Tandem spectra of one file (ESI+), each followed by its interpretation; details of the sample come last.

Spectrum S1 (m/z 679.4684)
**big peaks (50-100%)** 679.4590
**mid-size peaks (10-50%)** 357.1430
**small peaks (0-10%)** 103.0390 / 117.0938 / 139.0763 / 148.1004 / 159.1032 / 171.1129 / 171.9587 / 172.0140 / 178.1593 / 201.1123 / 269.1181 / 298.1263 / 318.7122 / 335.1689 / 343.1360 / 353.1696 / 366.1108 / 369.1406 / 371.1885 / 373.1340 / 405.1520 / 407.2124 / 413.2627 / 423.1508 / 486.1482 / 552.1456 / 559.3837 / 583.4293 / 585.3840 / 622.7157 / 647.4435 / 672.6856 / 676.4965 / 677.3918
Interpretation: Mass differences fit CH4O to 647.4435. Fragments with one fitting formula: 103.0390 C4H7O3+. Eluted at 5.3 min.

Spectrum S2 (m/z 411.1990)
**big peaks (50-100%)** 411.1993 [precursor]
**mid-size peaks (10-50%)** 149.1331 [C11H17+] / 351.1761 [C17H28NaO6+] / 409.2205
**small peaks (0-10%)** 81.0710 / 91.0555 / 93.0702 [C7H9+] / 107.0852 [C8H11+] / 109.1050 / 111.0799 [C7H11O+] / 119.0870 / 119.1193 / 121.1020 / 137.0943 [C7H14NaO+] / 147.1208 / 150.1369 / 170.9883 / 180.9004 / 189.1680 / 231.1375 / 291.1583 [C17H23O4+] / 291.2002 / 307.1597 / 336.0785 / 348.2317 / 349.1994 [C18H30NaO5+] / 350.1905 / 350.2261 / 352.1845 / 353.1556 [C16H26NaO7+] / 378.0173 / 378.1426 / 386.0547 / 405.1626 / 408.6720 / 409.1754
Interpretation: Ion C19H32NaO8+, likely [M+Na]+ of C19H32O8; structure open. Class: Carboxylic acids and derivatives. Confidence 0.95. Eluted at 5.2 min.

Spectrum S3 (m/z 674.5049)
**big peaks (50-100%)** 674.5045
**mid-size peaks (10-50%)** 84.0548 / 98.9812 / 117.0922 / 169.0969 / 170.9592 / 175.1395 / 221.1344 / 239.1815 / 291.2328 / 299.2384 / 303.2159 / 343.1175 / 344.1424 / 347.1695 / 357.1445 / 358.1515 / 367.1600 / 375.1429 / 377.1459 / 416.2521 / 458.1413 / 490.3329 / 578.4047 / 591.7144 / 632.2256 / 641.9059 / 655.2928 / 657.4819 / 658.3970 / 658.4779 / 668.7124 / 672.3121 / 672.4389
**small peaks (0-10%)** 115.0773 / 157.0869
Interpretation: Best ion formula, uncertain: C33H72NO12+. A better scan would help confirm this. Eluted at 5.3 min.

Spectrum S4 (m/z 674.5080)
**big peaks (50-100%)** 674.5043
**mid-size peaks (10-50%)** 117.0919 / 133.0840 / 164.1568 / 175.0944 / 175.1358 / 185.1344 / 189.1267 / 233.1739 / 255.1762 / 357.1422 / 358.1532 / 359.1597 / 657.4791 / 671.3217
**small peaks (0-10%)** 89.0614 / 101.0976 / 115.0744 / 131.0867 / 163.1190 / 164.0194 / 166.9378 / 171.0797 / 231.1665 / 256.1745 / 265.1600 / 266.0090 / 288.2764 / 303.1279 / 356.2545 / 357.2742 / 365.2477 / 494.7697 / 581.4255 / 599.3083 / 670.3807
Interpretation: Best ion formula, uncertain: C33H72NO12+. A better scan would help confirm this. Eluted at 5.3 min.

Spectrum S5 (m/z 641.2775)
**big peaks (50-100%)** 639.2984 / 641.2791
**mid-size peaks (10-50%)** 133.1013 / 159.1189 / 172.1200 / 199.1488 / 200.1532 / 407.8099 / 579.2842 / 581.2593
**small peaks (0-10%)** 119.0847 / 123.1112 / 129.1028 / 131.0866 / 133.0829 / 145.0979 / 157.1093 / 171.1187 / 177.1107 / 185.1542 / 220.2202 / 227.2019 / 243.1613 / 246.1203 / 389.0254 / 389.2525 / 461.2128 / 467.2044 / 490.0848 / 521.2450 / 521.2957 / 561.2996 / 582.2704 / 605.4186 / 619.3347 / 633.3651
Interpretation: Best ion formula, uncertain: C29H46NaO14+. A better scan would help confirm this. Eluted at 5.3 min.

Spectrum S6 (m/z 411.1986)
**big peaks (50-100%)** 411.1993 [precursor]
**mid-size peaks (10-50%)** 149.1320 [C11H17+] / 351.1774 [C17H28NaO6+] / 409.2221
**small peaks (0-10%)** 79.0559 / 81.0732 / 83.0083 / 83.0862 [C6H11+] / 84.0236 / 93.0722 / 95.0868 / 107.0874 / 109.1011 [C8H13+] / 121.1022 / 123.1137 / 150.1353 / 172.1080 / 173.1143 / 232.1781 / 264.1159 / 265.1893 / 271.1023 / 277.0026 / 291.1575 / 324.1930 / 351.1317 / 352.1817 / 353.2278 / 356.1198 / 367.1894 / 369.1353 / 369.1660 / 397.1297 / 399.1019 / 405.1621 / 409.1486
Interpretation: The ion is C19H32NaO8+. A better scan would help confirm this. Confidence 0.93. Eluted at 5.3 min.

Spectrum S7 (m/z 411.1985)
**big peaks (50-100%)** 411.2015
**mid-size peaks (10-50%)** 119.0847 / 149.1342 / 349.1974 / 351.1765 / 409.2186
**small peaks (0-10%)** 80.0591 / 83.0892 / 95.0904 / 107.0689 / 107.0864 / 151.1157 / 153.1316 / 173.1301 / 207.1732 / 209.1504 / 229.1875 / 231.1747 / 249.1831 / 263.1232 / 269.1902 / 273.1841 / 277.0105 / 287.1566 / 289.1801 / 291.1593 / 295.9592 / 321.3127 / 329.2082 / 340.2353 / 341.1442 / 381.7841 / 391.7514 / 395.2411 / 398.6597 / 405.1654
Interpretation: Mass differences fit C2H4O2 to 351.1765. Fragments with one fitting formula: 119.0847 C9H11+. Eluted at 5.2 min.

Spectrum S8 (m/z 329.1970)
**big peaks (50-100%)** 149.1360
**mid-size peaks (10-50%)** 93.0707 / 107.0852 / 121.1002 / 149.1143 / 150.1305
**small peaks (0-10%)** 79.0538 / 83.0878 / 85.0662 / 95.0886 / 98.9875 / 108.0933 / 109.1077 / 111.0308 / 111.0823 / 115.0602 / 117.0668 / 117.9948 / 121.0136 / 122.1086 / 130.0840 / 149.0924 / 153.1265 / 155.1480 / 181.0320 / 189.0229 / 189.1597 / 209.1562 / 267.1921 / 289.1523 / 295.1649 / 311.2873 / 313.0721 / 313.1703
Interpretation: The ion is C17H29O6+. A better scan would help confirm this. Some main peaks are unassigned, so the spectrum may be mixed. Eluted at 5.2 min.

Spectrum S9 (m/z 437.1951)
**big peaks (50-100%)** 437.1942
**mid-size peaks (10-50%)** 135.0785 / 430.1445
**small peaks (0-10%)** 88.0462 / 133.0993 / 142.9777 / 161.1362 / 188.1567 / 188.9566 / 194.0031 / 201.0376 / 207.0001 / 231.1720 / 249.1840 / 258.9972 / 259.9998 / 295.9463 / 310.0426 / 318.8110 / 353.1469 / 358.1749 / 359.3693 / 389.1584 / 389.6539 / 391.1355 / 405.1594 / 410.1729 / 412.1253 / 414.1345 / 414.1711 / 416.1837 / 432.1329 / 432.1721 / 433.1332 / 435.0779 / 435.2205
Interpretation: Best ion formula, uncertain: C24H30NaO6+. A better scan would help confirm this. Eluted at 5.2 min.

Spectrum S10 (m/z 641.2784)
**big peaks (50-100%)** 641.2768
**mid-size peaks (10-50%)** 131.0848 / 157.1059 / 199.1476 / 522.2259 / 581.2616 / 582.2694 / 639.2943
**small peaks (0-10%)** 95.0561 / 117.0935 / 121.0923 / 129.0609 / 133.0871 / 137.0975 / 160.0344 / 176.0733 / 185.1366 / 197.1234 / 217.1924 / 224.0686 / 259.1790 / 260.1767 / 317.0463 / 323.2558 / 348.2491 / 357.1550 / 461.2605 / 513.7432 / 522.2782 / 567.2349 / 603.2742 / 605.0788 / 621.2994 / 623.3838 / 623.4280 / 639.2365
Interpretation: Best ion formula, uncertain: C29H46NaO14+. A better scan would help confirm this. Eluted at 5.3 min.

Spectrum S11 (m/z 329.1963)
**big peaks (50-100%)** 149.1326 [C11H17+]
**mid-size peaks (10-50%)** 93.0709 / 107.0856 [C8H11+] / 150.1345
**small peaks (0-10%)** 98.9838 / 105.0709 / 108.0905 / 109.1015 / 121.1028 / 134.9980 / 139.1125 / 159.1131 / 189.0685 / 227.1475 / 231.2044 / 240.0774 / 245.1245 / 248.8632 / 249.0438 / 263.1485 / 265.1825 / 269.1730 / 284.1895 / 327.1774 / 327.2177
Interpretation: The ion is C17H29O6+. A better scan would help confirm this. Confidence 0.91. Eluted at 5.3 min.

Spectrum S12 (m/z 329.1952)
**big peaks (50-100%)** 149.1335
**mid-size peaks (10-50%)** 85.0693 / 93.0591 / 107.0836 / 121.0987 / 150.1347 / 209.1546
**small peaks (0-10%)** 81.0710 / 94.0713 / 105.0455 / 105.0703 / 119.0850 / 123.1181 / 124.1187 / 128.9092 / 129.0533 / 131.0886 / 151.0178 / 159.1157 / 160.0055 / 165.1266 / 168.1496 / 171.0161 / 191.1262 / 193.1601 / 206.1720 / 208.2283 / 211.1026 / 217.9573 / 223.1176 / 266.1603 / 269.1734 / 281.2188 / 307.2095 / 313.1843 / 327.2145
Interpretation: The ion is C17H29O6+. A better scan would help confirm this. Eluted at 5.3 min.

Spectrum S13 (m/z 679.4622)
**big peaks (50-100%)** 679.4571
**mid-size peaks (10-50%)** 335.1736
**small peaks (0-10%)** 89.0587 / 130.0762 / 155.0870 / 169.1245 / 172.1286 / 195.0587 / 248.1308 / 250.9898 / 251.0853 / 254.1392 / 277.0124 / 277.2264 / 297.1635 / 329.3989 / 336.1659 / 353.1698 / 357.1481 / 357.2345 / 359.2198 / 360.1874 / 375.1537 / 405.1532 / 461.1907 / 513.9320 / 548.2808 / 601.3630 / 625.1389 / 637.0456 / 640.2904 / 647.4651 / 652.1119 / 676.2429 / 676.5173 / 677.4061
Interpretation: Best ion formula, uncertain: C33H68NaO12+. Another ion of the same compound would help confirm this. Eluted at 5.3 min.

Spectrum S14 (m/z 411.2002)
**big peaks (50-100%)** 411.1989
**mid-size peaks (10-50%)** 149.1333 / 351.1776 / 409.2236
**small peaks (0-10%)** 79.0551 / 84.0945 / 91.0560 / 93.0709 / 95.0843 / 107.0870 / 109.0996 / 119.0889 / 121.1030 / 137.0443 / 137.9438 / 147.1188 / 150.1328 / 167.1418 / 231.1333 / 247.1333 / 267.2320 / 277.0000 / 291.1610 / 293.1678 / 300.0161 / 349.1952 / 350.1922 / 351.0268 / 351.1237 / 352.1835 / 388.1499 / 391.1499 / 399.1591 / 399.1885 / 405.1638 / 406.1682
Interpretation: The ion is C19H32NaO8+. A better scan would help confirm this. Eluted at 5.3 min.

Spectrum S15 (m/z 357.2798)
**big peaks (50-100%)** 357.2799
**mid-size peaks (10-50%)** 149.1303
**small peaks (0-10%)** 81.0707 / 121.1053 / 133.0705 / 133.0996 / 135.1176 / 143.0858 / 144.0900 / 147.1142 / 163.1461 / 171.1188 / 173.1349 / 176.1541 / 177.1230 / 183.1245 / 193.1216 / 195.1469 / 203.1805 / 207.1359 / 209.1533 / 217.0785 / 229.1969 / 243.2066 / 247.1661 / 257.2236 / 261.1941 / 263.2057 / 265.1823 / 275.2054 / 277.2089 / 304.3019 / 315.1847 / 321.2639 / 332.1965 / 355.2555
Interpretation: Best ion formula, uncertain: C24H37O2+. Eluted at 5.3 min.

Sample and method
Sample origin: Homo sapiens
Mass spectrometer: maXis impact HD
Sample: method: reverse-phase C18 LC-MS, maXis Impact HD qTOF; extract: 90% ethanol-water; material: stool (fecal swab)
Dataset: American Gut Phase 1 - Metabolomics
MassIVE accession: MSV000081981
